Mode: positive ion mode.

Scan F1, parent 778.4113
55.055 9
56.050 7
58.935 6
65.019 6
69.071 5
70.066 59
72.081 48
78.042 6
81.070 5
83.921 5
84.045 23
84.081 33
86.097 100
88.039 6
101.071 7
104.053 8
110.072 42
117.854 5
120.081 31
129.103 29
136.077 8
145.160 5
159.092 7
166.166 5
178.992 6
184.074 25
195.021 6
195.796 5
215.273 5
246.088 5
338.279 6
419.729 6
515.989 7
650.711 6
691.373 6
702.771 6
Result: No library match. Formula: undetermined. Fragments with one fitting formula: 159.092 C10H11N2+, 136.077 C8H10NO+, 129.103 C6H13N2O+, 120.081 C8H10N+, 110.072 C5H8N3+, 101.071 C4H9N2O+, 88.039 C3H6NO2+, 86.097 C5H12N+, 84.081 C5H10N+, 84.045 C4H6NO+, 81.070 C6H9+, 72.081 C4H10N+, 70.066 C4H8N+, 56.050 C3H6N+, 55.055 C4H7+. Commonly read as 120.081 (phenylalanine immonium), 110.072 (histidine immonium), 84.081 (lysine or pipecolate immonium), though other structures fit. Retention 292 s.

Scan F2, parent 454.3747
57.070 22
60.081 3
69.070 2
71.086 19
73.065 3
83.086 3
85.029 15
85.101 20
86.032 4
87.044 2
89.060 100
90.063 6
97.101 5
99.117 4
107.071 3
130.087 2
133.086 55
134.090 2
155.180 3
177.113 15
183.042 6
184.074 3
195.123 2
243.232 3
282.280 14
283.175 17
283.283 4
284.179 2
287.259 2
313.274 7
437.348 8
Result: [M+NH4]+ of C23H48O7; a weak lead is CCCCCCCCCCCOCCOCCOCCOCCOCCOCCO or something close to it. Class: Organooxygen compounds. Estimated probability 0.65. Retention 320 s.
Possible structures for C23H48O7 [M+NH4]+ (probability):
  CCCCCCCCCCCOCCOCCOCCOCCOCCOCCO (65%)
  not listed (35%)
Annotated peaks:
  57.070 C4H9+
  71.086 C5H11+
  85.029 C4H5O2+
  85.101 C6H13+
  89.060 C4H9O2+
  97.101 C7H13+
  133.086 C6H13O3+
  177.113 C8H17O4+
  283.175 C12H27O7+
  437.348 C23H49O7+ (loss of NH3)

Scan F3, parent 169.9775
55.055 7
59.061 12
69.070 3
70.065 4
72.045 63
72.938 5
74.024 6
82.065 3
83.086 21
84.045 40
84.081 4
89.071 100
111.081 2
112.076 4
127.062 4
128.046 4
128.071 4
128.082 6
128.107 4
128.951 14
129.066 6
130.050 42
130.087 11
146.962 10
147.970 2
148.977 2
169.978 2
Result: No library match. Formula: undetermined. Fragments with one fitting formula: 74.024 C2H4NO2+. Retention 322 s.

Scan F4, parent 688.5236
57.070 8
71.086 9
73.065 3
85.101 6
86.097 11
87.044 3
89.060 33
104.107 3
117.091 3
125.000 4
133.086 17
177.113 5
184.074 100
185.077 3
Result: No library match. Formula: undetermined. Fragments with one fitting formula: 133.086 C6H13O3+, 89.060 C4H9O2+, 86.097 C5H12N+, 85.101 C6H13+, 71.086 C5H11+, 57.070 C4H9+. Commonly read as 133.086 (polyethylene glycol unit), 89.060 (polyethylene glycol unit), though other structures fit. Retention 326 s.

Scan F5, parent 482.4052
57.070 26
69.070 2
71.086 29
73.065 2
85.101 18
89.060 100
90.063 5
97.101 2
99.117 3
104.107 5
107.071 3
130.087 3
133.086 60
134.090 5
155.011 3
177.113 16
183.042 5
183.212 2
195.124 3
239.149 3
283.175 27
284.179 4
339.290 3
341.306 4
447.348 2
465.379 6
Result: Likely formula C25H52O7 ([M+NH4]+, ion C25H56NO7+). Estimated probability 0.85. Retention 332 s.
Possible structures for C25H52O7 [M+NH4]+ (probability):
  CCCCCCCCCCCCCOCCOCCOCCOCCOCCOCCO (28%)
  CCCCCCCCCCCC(C)OCCOCCOCCOCCOCCOCCO (in silico) (6%)
  not listed (66%)
Annotated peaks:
  57.070 C4H9+
  71.086 C5H11+
  85.101 C6H13+
  283.175 C12H27O7+
  465.379 C25H53O7+ (loss of NH3)

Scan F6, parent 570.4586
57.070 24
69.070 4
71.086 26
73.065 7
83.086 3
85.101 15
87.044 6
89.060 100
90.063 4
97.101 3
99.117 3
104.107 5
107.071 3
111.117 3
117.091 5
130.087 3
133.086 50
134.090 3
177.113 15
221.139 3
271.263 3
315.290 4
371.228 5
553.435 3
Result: [M+NH4]+ of C29H60O9; a weak lead is CCCCCCCCCCCCCOCCOCCOCCOCCOCCOCCOCCOCCO or something close to it. Estimated probability 0.52. Retention 335 s.
Possible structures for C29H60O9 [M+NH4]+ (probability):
  CCCCCCCCCCCCCOCCOCCOCCOCCOCCOCCOCCOCCO (41%)
  CC(C)CCCCCCCCCCOCCOCCOCCOCCOCCOCCOCCOCCO (10%)
  not listed (49%)
Annotated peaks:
  57.070 C4H9+
  71.086 C5H11+
  73.065 C4H9O+
  85.101 C6H13+
  87.044 C4H7O2+
  89.060 C4H9O2+
  117.091 C6H13O2+
  133.086 C6H13O3+
  177.113 C8H17O4+
  371.228 C16H35O9+

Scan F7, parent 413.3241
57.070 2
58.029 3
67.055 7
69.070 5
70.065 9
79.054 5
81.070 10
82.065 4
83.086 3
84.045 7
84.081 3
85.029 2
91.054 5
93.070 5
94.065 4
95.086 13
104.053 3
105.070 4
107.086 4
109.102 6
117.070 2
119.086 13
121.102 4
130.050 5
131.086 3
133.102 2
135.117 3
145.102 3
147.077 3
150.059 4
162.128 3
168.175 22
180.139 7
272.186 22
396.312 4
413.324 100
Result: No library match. Tentative formulas, best first: C20H41N6O3+ (96% of fragment height). Fragments with one fitting formula: 168.175 C11H22N+, 162.128 C11H16N+, 147.077 C5H11N2O3+, 145.102 C11H13+, 135.117 C10H15+, 133.102 C10H13+, 131.086 C10H11+, 130.050 C5H8NO3+, 121.102 C9H13+, 119.086 C9H11+, 117.070 C9H9+, 109.102 C8H13+, 107.086 C8H11+, 105.070 C8H9+, 95.086 C7H11+, 94.065 C6H8N+, 93.070 C7H9+, 91.054 C7H7+, 85.029 C4H5O2+, 84.081 C5H10N+, 84.045 C4H6NO+, 83.086 C6H11+, 82.065 C5H8N+, 81.070 C6H9+, 79.054 C6H7+, 70.065 C4H8N+, 69.070 C5H9+, 67.055 C5H7+, 58.029 C2H4NO+, 57.070 C4H9+. Commonly read as 91.054 (benzyl or tropylium), 84.045 (glutamate or glutamine fragment), 70.065 (proline immonium), though other structures fit. Retention 341 s.

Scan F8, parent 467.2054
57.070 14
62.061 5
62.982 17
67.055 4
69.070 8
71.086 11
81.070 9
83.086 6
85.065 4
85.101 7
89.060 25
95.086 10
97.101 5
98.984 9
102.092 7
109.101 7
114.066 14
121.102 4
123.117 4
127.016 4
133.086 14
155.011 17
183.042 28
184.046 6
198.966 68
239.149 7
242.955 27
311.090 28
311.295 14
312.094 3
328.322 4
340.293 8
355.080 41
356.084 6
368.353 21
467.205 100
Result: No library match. Formula: undetermined. Fragments with one fitting formula: 133.086 C6H13O3+, 123.117 C9H15+, 121.102 C9H13+, 114.066 C4H8N3O+, 109.101 C8H13+, 102.092 C5H12NO+, 97.101 C7H13+, 95.086 C7H11+, 89.060 C4H9O2+, 85.101 C6H13+, 85.065 C5H9O+, 83.086 C6H11+, 81.070 C6H9+, 71.086 C5H11+, 69.070 C5H9+, 67.055 C5H7+, 62.061 C2H8NO+, 57.070 C4H9+. Commonly read as 133.086 (polyethylene glycol unit), 89.060 (polyethylene glycol unit), though other structures fit. Retention 346 s.

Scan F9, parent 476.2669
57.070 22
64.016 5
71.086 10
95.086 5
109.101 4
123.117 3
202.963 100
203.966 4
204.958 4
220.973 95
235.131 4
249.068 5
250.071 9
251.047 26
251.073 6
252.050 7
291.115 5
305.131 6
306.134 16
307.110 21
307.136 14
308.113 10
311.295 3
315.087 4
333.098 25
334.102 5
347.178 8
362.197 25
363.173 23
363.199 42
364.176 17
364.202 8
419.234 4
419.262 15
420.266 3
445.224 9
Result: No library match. Formula: undetermined. Fragments with one fitting formula: 71.086 C5H11+, 57.070 C4H9+. Retention 357 s.

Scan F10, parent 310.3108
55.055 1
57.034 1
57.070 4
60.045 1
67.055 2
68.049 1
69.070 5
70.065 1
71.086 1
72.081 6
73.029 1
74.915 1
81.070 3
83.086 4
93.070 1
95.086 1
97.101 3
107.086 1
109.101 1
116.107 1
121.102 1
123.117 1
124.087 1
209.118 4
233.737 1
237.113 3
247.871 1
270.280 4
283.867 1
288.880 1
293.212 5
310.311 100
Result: Best ion formula, uncertain: C20H40NO+. May be an in-source fragment. Estimated probability 0.83. Retention 362 s.
Annotated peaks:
  55.055 C4H7+
  57.034 C3H5O+
  57.070 C4H9+
  60.045 C2H6NO+
  67.055 C5H7+
  68.049 C4H6N+
  69.070 C5H9+
  70.065 C4H8N+
  71.086 C5H11+
  72.081 C4H10N+
  81.070 C6H9+
  83.086 C6H11+
  93.070 C7H9+
  95.086 C7H11+
  97.101 C7H13+
  107.086 C8H11+
  109.101 C8H13+
  116.107 C6H14NO+
  121.102 C9H13+
  123.117 C9H15+
  270.280 C17H36NO+ (loss of C3H4)
  310.311 precursor

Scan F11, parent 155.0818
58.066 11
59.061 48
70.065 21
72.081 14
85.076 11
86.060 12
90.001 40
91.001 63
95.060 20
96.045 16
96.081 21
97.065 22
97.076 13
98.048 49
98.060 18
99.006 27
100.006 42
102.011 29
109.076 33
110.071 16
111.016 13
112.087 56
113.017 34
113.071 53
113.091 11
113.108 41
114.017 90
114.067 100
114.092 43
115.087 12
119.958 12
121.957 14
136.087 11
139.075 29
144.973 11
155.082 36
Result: Best ion formula, uncertain: C7H11N2O2+. Retention 370 s.

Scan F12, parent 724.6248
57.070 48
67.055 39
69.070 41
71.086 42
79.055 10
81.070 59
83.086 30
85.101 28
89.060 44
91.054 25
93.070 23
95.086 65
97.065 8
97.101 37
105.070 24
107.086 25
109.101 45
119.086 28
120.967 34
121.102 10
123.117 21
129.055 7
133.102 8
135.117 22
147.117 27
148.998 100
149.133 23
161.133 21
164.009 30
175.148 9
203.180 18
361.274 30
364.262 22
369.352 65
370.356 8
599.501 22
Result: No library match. Formula: undetermined. Fragments with one fitting formula: 161.133 C12H17+, 149.133 C11H17+, 147.117 C11H15+, 135.117 C10H15+, 133.102 C10H13+, 129.055 C6H9O3+, 123.117 C9H15+, 121.102 C9H13+, 119.086 C9H11+, 109.101 C8H13+, 107.086 C8H11+, 105.070 C8H9+, 97.101 C7H13+, 97.065 C6H9O+, 95.086 C7H11+, 93.070 C7H9+, 91.054 C7H7+, 89.060 C4H9O2+, 85.101 C6H13+, 83.086 C6H11+, 81.070 C6H9+, 79.055 C6H7+, 71.086 C5H11+, 69.070 C5H9+, 67.055 C5H7+, 57.070 C4H9+. Commonly read as 91.054 (benzyl or tropylium), 89.060 (polyethylene glycol unit), though other structures fit. Retention 380 s.

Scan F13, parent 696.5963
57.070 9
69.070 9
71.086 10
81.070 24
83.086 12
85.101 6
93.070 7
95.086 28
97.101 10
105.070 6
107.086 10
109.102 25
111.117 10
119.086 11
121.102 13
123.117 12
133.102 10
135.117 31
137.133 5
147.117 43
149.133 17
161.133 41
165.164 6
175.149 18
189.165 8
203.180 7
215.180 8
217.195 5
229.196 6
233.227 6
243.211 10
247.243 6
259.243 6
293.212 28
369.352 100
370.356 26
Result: Likely formula C45H74O4 ([M+NH4]+, ion C45H78NO4+). Estimated probability 0.87. Retention 385 s.
Annotated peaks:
  57.070 C4H9+
  69.070 C5H9+
  71.086 C5H11+
  81.070 C6H9+
  83.086 C6H11+
  85.101 C6H13+
  93.070 C7H9+
  95.086 C7H11+
  97.101 C7H13+
  105.070 C8H9+
  107.086 C8H11+
  109.102 C8H13+
  111.117 C8H15+
  119.086 C9H11+
  121.102 C9H13+
  123.117 C9H15+
  133.102 C10H13+
  135.117 C10H15+
  137.133 C10H17+
  147.117 C11H15+
  149.133 C11H17+
  161.133 C12H17+
  165.164 C12H21+
  175.149 C13H19+
  189.165 C14H21+
  203.180 C15H23+
  215.180 C16H23+
  217.195 C16H25+
  229.196 C17H25+
  233.227 C17H29+
  243.211 C18H27+
  247.243 C18H31+
  259.243 C19H31+
  293.212 C18H29O3+
  369.352 C27H45+

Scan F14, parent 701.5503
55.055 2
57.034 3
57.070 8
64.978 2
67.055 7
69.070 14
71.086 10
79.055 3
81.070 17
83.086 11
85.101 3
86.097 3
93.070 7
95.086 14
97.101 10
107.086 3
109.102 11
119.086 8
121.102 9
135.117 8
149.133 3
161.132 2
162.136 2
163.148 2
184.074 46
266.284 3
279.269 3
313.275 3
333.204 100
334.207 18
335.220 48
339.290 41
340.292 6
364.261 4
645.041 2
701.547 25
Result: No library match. Formula: undetermined. Fragments with one fitting formula: 135.117 C10H15+, 121.102 C9H13+, 119.086 C9H11+, 109.102 C8H13+, 97.101 C7H13+, 95.086 C7H11+, 93.070 C7H9+, 83.086 C6H11+, 81.070 C6H9+, 71.086 C5H11+, 69.070 C5H9+, 67.055 C5H7+, 57.070 C4H9+. Retention 391 s.

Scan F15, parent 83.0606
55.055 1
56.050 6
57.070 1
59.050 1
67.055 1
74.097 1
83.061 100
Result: [M+H]+ of C4H6N2; best candidate, uncertain: Fomepizole, Cc1cn[nH]c1. Estimated probability 0.62. Retention 393 s.
Possible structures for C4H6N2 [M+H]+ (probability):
  Fomepizole, Cc1cn[nH]c1 (62%)
  4-methylimidazole, Cc1cnc[nH]1 (6%)
  not listed (32%)
Annotated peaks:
  56.050 C3H6N+ (loss of HCN)
  83.061 precursor

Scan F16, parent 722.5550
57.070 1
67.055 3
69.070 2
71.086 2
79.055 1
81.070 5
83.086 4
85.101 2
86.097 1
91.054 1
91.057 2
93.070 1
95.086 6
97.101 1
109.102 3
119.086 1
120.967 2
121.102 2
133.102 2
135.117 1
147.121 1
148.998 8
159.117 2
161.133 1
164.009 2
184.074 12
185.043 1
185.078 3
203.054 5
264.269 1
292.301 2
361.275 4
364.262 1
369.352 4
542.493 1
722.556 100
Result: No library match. Formula: undetermined. Losses from the precursor: C6H12O6 to 542.493. Fragments with one fitting formula: 161.133 C12H17+, 159.117 C12H15+, 135.117 C10H15+, 133.102 C10H13+, 121.102 C9H13+, 119.086 C9H11+, 109.102 C8H13+, 97.101 C7H13+, 95.086 C7H11+, 93.070 C7H9+, 91.054 C7H7+, 86.097 C5H12N+, 85.101 C6H13+, 83.086 C6H11+, 81.070 C6H9+, 79.055 C6H7+, 71.086 C5H11+, 69.070 C5H9+, 67.055 C5H7+, 57.070 C4H9+. Retention 397 s.

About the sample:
Organism: Mus musculus
MS platform: Q Exactive
Study design: Mice were raised for 10 weeks under normal oxygen or intermittent hypoxia.
Material: pulmonary artery
Study: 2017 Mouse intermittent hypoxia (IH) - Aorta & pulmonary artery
